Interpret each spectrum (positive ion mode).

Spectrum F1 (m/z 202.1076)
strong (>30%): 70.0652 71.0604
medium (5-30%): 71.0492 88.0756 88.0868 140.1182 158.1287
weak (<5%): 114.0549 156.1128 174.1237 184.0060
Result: Tentative composition C9H16NO4+. May be an in-source fragment. Confidence 0.89. Elutes at 3.6 min.
Peak assignments: 70.0652 C4H8N+ loss of C5H8O4 | 71.0492 C4H7O+ loss of C5H9NO3 | 88.0756 C4H10NO+ loss of C5H6O3

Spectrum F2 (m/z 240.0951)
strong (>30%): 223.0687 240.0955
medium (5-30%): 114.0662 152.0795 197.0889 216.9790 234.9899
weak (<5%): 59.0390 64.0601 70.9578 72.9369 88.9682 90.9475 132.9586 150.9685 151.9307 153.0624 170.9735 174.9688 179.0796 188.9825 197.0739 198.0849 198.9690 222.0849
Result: [M+Na]+ of C8H15N3O4, probably Acetylcitrulline, CC(=O)NC(CCCNC(N)=O)C(=O)O. Another ion of the same compound would help confirm this. Confidence 0.88. Elutes at 3.8 min.
Peak assignments: 114.0662 C4H8N3O+ loss of C4H7NaO3 | 152.0795 C5H11N3NaO+ loss of C3H4O3 | 197.0889 C7H14N2NaO3+ loss of HNCO | 198.0849 C6H13N3NaO3+ loss of C2H2O | 222.0849 C8H13N3NaO3+ loss of H2O | 223.0687 C8H12N2NaO4+ loss of NH3 | 240.0955 precursor

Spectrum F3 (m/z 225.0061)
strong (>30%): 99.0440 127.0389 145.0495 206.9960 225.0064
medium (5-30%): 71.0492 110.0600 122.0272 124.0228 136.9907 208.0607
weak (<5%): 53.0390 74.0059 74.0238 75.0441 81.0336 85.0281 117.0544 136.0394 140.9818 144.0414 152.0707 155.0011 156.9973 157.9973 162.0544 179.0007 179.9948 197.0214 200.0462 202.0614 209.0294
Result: C6H9O7S+; most likely C6H8O7S as [M+H]+. No structure assigned. Confidence 0.74. Elutes at 3.8 min.
Peak assignments: 71.0492 C4H7O+ loss of C2H2O6S | 99.0440 C5H7O2+ loss of CH2O5S | 127.0389 C6H7O3+ loss of H2O4S | 136.9907 C3H5O4S+ loss of C3H4O3 | 145.0495 C6H9O4+ loss of SO3 | 206.9960 C6H7O6S+ loss of H2O | 225.0064 precursor

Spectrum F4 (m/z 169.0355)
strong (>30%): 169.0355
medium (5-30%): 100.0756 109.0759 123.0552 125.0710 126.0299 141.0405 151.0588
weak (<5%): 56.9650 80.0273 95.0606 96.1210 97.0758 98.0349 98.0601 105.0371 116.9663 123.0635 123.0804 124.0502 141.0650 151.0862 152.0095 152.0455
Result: Ion formula C5H5N4O3+; adduct and structure open. Elutes at 3.8 min.

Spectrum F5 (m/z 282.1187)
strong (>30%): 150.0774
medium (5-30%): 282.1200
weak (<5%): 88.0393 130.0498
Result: Tentative composition C11H16N5O4+. Confidence 0.66. Elutes at 3.9 min.
Peak assignments: 150.0774 C6H8N5+ loss of C5H8O4 | 282.1200 precursor

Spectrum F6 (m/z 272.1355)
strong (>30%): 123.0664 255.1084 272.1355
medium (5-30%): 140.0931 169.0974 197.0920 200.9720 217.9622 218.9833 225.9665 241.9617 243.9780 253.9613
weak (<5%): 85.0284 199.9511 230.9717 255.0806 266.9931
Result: Neutral losses: NH3 to 255.1084, C5H8O4 to 140.0931. Formula candidates: C10H18N5O4+, score 0.80. The first would be C10H17N5O4 as [M+H]+. Under C10H18N5O4+: fragment formulas: 255.1084 C10H15N4O4+, 197.0920 C9H13N2O3+, 169.0974 C8H13N2O2+, 140.0931 C5H10N5+, 123.0664 C5H7N4+. Elutes at 3.9 min.

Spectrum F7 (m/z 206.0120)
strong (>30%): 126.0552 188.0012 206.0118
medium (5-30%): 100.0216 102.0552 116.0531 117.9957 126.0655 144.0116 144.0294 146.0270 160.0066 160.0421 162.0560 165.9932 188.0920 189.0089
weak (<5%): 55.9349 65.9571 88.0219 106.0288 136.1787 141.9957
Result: Tentative composition C6H8NO5S+. This scan alone may not settle the call. Confidence 0.71. Elutes at 4.2 min.
Structure candidates for C6H7NO5S [M+H]+, most likely first: O=C(O)C1=NC(C(=O)O)CS(=O)C1 (in silico), p=13% | other, p=87%
Peak assignments: 88.0219 C3H6NS+ loss of C3H2O5 | 100.0216 C4H6NS+ loss of C2H2O5 | 102.0552 C4H8NO2+ loss of C2O3S | 106.0288 C6H4NO+ loss of H4O4S | 117.9957 C3H4NO2S+ loss of C3H4O3 | 126.0552 C6H8NO2+ loss of SO3 | 141.9957 C5H4NO2S+ loss of CH2O2 + H2O | 144.0116 C5H6NO2S+ loss of CH2O3 | 144.0294 C5H6NO4+ loss of CH2OS | 160.0066 C5H6NO3S+ loss of CH2O2 | 188.0012 C6H6NO4S+ loss of H2O | 206.0118 precursor

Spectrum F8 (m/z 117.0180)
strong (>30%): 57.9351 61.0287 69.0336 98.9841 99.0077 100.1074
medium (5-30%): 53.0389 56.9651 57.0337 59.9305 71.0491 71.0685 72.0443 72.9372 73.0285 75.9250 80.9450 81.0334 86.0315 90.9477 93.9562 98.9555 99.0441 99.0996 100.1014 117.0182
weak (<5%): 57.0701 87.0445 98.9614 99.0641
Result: C4H5O4+; most likely C4H4O4 as [M+H]+. No structure assigned. Elutes at 4.3 min.

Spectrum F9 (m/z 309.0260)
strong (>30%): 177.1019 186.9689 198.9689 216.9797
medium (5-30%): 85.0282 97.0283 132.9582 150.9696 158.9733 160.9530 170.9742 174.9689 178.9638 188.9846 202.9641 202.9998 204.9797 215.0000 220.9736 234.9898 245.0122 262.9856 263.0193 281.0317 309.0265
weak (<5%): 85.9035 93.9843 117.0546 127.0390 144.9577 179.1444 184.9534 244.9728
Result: Likely inorganic or metal-containing ion. Confidence 0.80. Elutes at 4.5 min.

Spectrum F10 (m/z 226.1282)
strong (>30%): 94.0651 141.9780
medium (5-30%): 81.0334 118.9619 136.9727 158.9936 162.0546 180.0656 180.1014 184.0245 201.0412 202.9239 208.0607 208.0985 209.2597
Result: Unknown. Elutes at 4.5 min.

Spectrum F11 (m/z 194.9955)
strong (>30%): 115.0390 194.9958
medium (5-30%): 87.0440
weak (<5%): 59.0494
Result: Neutral losses: SO3 to 115.0390. Formula candidates: C5H7O6S+, score 0.84. The first would be C5H6O6S as [M+H]+. Under C5H7O6S+: fragment formulas: 115.0390 C5H7O3+, 87.0440 C4H7O2+. Elutes at 4.5 min.

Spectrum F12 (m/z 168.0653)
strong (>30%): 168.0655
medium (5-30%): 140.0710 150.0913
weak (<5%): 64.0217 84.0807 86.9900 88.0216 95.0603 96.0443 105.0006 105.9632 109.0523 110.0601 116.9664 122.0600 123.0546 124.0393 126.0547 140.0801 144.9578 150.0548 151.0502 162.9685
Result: Ion formula C8H10NO3+; adduct and structure open. Elutes at 4.5 min.

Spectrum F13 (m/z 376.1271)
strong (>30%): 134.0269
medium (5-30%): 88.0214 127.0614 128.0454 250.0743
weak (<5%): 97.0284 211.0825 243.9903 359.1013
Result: [M+H]+ of C13H21N5O6S, probably NC(=O)c1ncn(C2OC(CSCCC(N)C(=O)O)C(O)C2O)c1N. Confidence 0.76. Elutes at 4.6 min.
Structure candidates for C13H21N5O6S [M+H]+, most likely first: NC(=O)c1ncn(C2OC(CSCCC(N)C(=O)O)C(O)C2O)c1N, p=76% | other, p=24%
Peak assignments: 88.0214 C3H6NS+ | 127.0614 C4H7N4O+ | 128.0454 C4H6N3O2+ | 134.0269 C4H8NO2S+ | 211.0825 C8H11N4O3+ loss of C5H11NO3S | 250.0743 C9H16NO5S+ loss of C4H6N4O

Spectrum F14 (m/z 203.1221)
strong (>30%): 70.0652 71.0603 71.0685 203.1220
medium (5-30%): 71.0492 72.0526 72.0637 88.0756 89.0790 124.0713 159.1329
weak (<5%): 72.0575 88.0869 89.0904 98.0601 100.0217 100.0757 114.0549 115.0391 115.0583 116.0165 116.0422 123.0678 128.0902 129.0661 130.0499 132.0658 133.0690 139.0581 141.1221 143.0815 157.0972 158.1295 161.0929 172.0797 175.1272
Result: Tentatively 2-Oxo-5-(3,3-dimethylguanidine-1-yl)pentanoic acid, CN(C)C(N)=NCCCC(=O)C(=O)O (C8H15N3O3, [M+H]+). Class: Carboxylic acids and derivatives. What was isolated is the M+1 isotope of that ion. Confidence 0.57. Elutes at 4.7 min.

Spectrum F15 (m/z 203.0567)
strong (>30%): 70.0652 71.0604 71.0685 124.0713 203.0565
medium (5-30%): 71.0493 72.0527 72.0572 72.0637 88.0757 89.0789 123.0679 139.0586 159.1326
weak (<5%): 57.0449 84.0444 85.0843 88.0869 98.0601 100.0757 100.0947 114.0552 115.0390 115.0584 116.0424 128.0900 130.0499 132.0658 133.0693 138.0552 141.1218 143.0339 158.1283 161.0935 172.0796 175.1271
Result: Tentative composition C8H12NO3S+. What was isolated is the M+1 isotope of that ion. Elutes at 4.8 min.

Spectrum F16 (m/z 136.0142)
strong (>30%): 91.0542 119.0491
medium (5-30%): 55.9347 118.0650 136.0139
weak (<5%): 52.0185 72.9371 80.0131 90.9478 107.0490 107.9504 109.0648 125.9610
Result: Unknown. Elutes at 4.8 min.

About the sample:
Organism or sample type: Homo sapiens
Material: urine
Treatment: smokers
Method: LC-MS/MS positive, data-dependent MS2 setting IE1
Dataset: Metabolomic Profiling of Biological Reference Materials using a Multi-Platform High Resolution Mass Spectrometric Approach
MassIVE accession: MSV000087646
